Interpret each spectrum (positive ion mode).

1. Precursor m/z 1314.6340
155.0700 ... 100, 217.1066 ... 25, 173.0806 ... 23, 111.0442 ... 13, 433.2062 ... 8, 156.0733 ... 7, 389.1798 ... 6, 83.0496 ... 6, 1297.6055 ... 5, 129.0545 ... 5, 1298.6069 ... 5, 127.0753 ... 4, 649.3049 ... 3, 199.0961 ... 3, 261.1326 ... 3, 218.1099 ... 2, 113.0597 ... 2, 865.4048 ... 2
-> C60H100NO30+; most likely C30H48O15 as [2M+NH4]+. No structure assigned. Class: Carboxylic acids and derivatives. This ion alone may not settle the call. It comes off at 379 s.
Assigned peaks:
m/z 83.0496 C5H7O+
m/z 111.0442 C6H7O2+
m/z 129.0545 C6H9O3+
m/z 173.0806 C8H13O4+
m/z 217.1066 C10H17O5+
m/z 389.1798 C18H29O9+
m/z 433.2062 C20H33O10+
m/z 1297.6055 C60H97O30+ loss of NH3
m/z 1298.6069 C59H96NO30+ loss of CH4

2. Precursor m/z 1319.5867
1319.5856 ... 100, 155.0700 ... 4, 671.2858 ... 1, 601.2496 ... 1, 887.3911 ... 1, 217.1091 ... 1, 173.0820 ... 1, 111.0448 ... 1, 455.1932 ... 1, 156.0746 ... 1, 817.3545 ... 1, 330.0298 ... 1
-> C60H96NaO30+; most likely C30H48O15 as [2M+Na]+. No structure assigned. Class: Carboxylic acids and derivatives. This ion alone may not settle the call. It comes off at 379 s.
Assigned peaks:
m/z 111.0448 C6H7O2+
m/z 173.0820 C8H13O4+
m/z 217.1091 C10H17O5+
m/z 1319.5856 C60H96NaO30+ precursor

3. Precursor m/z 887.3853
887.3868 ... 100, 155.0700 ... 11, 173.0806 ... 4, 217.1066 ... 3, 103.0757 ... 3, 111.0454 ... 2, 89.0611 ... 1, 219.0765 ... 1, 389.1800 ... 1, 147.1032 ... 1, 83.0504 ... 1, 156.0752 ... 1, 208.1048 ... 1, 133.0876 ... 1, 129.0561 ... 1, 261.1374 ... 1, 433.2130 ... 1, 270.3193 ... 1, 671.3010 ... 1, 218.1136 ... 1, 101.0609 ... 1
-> C40H64NaO20+; most likely C40H64O20 as [M+Na]+. No structure assigned. This ion alone may not settle the call. It comes off at 380 s.
Assigned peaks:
m/z 83.0504 C5H7O+
m/z 89.0611 C4H9O2+
m/z 101.0609 C5H9O2+
m/z 103.0757 C5H11O2+
m/z 111.0454 C6H7O2+
m/z 129.0561 C6H9O3+
m/z 173.0806 C8H13O4+
m/z 671.3010 C25H51O20+
m/z 887.3868 C40H64NaO20+ precursor

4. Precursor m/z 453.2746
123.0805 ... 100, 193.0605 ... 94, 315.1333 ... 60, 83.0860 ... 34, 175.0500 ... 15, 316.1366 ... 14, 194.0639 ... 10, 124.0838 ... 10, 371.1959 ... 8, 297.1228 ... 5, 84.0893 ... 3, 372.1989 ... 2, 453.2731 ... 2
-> Tentative composition C27H37N2O4+. It comes off at 381 s.
Assigned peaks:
m/z 83.0860 C6H11+
m/z 123.0805 C8H11O+
m/z 175.0500 C9H7N2O2+
m/z 193.0605 C9H9N2O3+
m/z 297.1228 C17H17N2O3+ loss of C10H20O
m/z 315.1333 C17H19N2O4+ loss of C10H18
m/z 371.1959 C21H27N2O4+ loss of C6H10
m/z 453.2731 C27H37N2O4+ precursor

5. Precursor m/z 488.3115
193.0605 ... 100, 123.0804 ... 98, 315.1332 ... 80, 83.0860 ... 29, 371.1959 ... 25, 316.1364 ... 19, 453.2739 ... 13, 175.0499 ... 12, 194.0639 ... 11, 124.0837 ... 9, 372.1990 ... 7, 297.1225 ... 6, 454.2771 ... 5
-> C27H42N3O5+; most likely C27H38N2O5 as [M+NH4]+. No structure assigned. It comes off at 381 s.
Assigned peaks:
m/z 83.0860 C6H11+
m/z 123.0804 C8H11O+
m/z 175.0499 C9H7N2O2+
m/z 193.0605 C9H9N2O3+
m/z 315.1332 C17H19N2O4+ loss of C10H23NO
m/z 371.1959 C21H27N2O4+ loss of C6H15NO
m/z 453.2739 C27H37N2O4+ loss of H2O + NH3

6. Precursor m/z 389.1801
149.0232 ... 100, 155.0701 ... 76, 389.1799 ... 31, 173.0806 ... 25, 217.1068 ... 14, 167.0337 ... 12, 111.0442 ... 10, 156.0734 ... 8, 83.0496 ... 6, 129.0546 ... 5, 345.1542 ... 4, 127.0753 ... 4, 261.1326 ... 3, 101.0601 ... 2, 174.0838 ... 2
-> [M+H]+ of C18H28O9; best candidate, uncertain: 1,4,7,14,17-pentaoxacyclotricosane-8,13,18,23-tetrone, O=C1CCCCC(=O)OCCOC(=O)CCCCC(=O)OCCOCCO1. It comes off at 382 s.
Assigned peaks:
m/z 83.0496 C5H7O+
m/z 111.0442 C6H7O2+
m/z 129.0546 C6H9O3+
m/z 149.0232 C8H5O3+
m/z 167.0337 C8H7O4+
m/z 173.0806 C8H13O4+
m/z 217.1068 C10H17O5+ loss of C8H12O4
m/z 345.1542 C16H25O8+ loss of C2H4O
m/z 389.1799 C18H29O9+ precursor
Chance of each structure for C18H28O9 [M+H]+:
1,4,7,14,17-pentaoxacyclotricosane-8,13,18,23-tetrone, O=C1CCCCC(=O)OCCOC(=O)CCCCC(=O)OCCOCCO1, p=0.65
something else, p=0.35

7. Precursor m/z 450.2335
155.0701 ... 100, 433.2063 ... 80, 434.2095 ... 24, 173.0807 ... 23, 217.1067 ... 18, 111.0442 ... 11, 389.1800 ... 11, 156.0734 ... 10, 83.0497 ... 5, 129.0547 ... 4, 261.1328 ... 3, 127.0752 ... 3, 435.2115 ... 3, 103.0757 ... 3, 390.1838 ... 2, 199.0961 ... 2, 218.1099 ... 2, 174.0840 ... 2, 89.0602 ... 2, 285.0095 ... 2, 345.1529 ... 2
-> [M+NH4]+ of C20H32O10, probably 1,4,7,14,17,20-hexaoxacyclohexacosane-8,13,21,26-tetrone, O=C1CCCCC(=O)OCCOCCOC(=O)CCCCC(=O)OCCOCCO1. Class: Carboxylic acids and derivatives. It comes off at 383 s.
Assigned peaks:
m/z 83.0497 C5H7O+
m/z 111.0442 C6H7O2+
m/z 129.0547 C6H9O3+
m/z 173.0807 C8H13O4+
m/z 217.1067 C10H17O5+
m/z 389.1800 C18H29O9+ loss of C2H7NO
m/z 433.2063 C20H33O10+ loss of NH3
Chance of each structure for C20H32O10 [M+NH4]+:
1,4,7,14,17,20-hexaoxacyclohexacosane-8,13,21,26-tetrone, O=C1CCCCC(=O)OCCOCCOC(=O)CCCCC(=O)OCCOCCO1, p=0.74
something else, p=0.26

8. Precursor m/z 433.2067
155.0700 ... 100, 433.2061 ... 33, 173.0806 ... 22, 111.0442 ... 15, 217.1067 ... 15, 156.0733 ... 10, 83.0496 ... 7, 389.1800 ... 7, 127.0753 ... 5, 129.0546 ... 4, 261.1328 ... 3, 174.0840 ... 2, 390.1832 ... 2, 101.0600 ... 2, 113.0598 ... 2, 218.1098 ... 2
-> [M+H]+ of C20H32O10; best candidate, uncertain: 1,4,7,14,17,20-hexaoxacyclohexacosane-8,13,21,26-tetrone, O=C1CCCCC(=O)OCCOCCOC(=O)CCCCC(=O)OCCOCCO1. Class: Carboxylic acids and derivatives. It comes off at 384 s.
Assigned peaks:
m/z 83.0496 C5H7O+
m/z 111.0442 C6H7O2+
m/z 127.0753 C7H11O2+
m/z 129.0546 C6H9O3+
m/z 173.0806 C8H13O4+
m/z 217.1067 C10H17O5+
m/z 389.1800 C18H29O9+ loss of C2H4O
m/z 433.2061 C20H33O10+ precursor
Chance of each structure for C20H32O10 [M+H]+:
1,4,7,14,17,20-hexaoxacyclohexacosane-8,13,21,26-tetrone, O=C1CCCCC(=O)OCCOCCOC(=O)CCCCC(=O)OCCOCCO1, p=0.67
something else, p=0.33

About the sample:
Species: Homo sapiens
MS platform: Q Exactive
Preparation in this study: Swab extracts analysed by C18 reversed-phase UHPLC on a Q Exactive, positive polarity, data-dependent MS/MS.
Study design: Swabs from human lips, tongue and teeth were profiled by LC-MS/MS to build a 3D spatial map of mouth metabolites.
Method: C18 RP-UHPLC, Q Exactive, positive mode
Material: mouth swab
Project: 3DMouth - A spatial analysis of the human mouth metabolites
